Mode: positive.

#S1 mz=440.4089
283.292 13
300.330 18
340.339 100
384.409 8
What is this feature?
Ion formula C27H54NO3+; adduct and structure open. This scan alone may not settle the call. Some main peaks are unassigned, so the spectrum may be mixed. tR 46.3 min.

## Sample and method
Organism or sample type: Homo sapiens
MS platform: LTQ Orbitrap Velos
Preparation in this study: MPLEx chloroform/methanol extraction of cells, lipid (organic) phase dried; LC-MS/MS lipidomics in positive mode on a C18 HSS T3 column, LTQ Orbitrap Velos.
Time: 24 h
Material: primary lung fibroblasts
Method: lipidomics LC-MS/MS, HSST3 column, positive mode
Treatment: icMERS-CoV infection
Study: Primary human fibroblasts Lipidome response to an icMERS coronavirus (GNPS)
